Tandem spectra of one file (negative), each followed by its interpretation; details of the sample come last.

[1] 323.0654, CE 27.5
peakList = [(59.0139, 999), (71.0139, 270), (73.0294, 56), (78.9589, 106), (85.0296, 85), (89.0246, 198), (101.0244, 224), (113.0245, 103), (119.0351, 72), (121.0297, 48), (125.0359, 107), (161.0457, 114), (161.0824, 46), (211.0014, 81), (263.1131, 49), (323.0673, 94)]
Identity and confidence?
Ranked ion formulas (unconfirmed): C10H16N2O8P- (score 0.22, explains 94%); C8H21O9P2- (score 0.14, explains 89%); C11H16ClN2O7- (score 0.12, explains 94%). By mass alone: 125.0359 C5H5N2O2-, 113.0245 C5H5O3-, 101.0244 C4H5O3-, 89.0246 C3H5O3-, 85.0296 C4H5O2-, 73.0294 C3H5O2-, 71.0139 C3H3O2-, 59.0139 C2H3O2-.

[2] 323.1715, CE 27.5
peakList = [(59.0139, 999, "C2H3O2-"), (101.0245, 44, "C4H5O3-")]
Which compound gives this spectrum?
C14H27O8-; most likely C12H24O6 as [M+CH3COO]-. No structure assigned. Confidence 0.88.

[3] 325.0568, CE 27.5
peakList = [(59.0138, 83, "C2H3O2-"), (95.0504, 57, "C6H7O-"), (105.0347, 180, "C7H5O-"), (119.0504, 999, "C8H7O-"), (123.0455, 110, "C7H7O2-"), (133.0297, 872, "C8H5O2-"), (134.0378, 216, "C8H6O2-•"), (146.0241, 44), (147.0327, 75), (148.0365, 64), (162.0565, 82), (163.0402, 746, "C9H7O3-"), (177.0195, 310, "C9H5O4-"), (193.0507, 221, "C10H9O4-")]
What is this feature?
Ion formula probably C14H13O9-. Confidence 0.67.

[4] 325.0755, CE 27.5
peakList = [(74.9910, 999, "C2H3OS-"), (136.9916, 925, "C3H5O4S-"), (191.0175, 129, "C10H7O2S-"), (219.0487, 202, "C12H11O2S-"), (237.0590, 78, "C12H13O3S- (C3H4O3 lost)"), (280.0742, 42)]
Best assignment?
Ion formula probably C15H17O6S-. Confidence 0.68.
Structure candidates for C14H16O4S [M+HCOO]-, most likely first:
  Esonarimod, CC(=O)SCC(CC(=O)c1ccc(C)cc1)C(=O)O 0.30
  not listed 0.70

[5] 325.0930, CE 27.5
peakList = [(59.0138, 60, "C2H3O2-"), (117.0348, 182, "C8H5O-"), (119.0505, 61, "C8H7O-"), (145.0297, 999, "C9H5O2-"), (146.0331, 43), (163.0403, 89, "C9H7O3-"), (325.0930, 53, "C15H17O8- precursor")]
Identity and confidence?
Tentatively O=C(C=Cc1ccc(O)cc1)OC1C(O)OC(CO)C(O)C1O or a related isomer (C15H18O8, [M-H]-). Class: Cinnamic acids and derivatives. Confidence 0.52.
Structure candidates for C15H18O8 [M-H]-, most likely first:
  O=C(C=Cc1ccc(O)cc1)OC1C(O)OC(CO)C(O)C1O 0.22
  O=C(C=Cc1ccc(O)cc1)OC1C(CO)OC(O)C(O)C1O 0.03
  not listed 0.75

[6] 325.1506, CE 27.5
peakList = [(59.0138, 999, "C2H3O2-"), (71.0138, 49, "C3H3O2-"), (101.0247, 55, "C4H5O3-"), (119.0504, 65, "C8H7O-"), (133.0299, 68, "C8H5O2-"), (134.0374, 73), (161.0453, 58, "C6H9O5-"), (163.0401, 45, "C9H7O3-"), (193.0507, 87, "C10H9O4-"), (265.1295, 87, "C11H21O7- (C2H4O2 lost)")]
Identity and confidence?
C13H25O9-; most likely C11H22O7 as [M+CH3COO]-. No structure assigned. Confidence 0.85.

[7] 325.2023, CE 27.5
peakList = [(71.0503, 79, "C4H7O-"), (83.0503, 72, "C5H7O-"), (95.0503, 63, "C6H7O-"), (97.0660, 123, "C6H9O-"), (99.0819, 61, "C6H11O-"), (125.0972, 106, "C8H13O-"), (127.0766, 166, "C7H11O2-"), (153.0923, 175, "C9H13O2-"), (171.1029, 276, "C9H15O3-"), (185.1183, 207, "C10H17O3-"), (197.1184, 162, "C11H17O3-"), (201.1138, 67, "C10H17O4-"), (209.1184, 716, "C12H17O3-"), (237.1498, 199, "C14H21O3- (C4H8O2 lost)"), (289.1807, 243, "C18H25O3- (2 H2O lost)"), (307.1916, 999, "C18H27O4- (H2O lost)"), (308.1945, 81), (325.2022, 699, "C18H29O5- precursor")]
Annotation?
A weak lead: FA 18:3;O3, C18H30O5, [M-H]-. Confidence 0.55.

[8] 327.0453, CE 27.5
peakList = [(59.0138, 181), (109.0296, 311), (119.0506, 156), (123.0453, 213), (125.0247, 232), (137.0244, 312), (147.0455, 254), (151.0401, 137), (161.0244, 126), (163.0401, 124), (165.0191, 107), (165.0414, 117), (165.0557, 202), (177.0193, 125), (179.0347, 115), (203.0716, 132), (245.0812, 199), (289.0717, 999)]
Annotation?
By mass alone: 125.0247 C6H5O3-, 123.0453 C7H7O2-, 109.0296 C6H5O2-, 59.0138 C2H3O2-.

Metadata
Species named by the depositors: Clematis chinensis
Mass spectrometer: Q Exactive
Title: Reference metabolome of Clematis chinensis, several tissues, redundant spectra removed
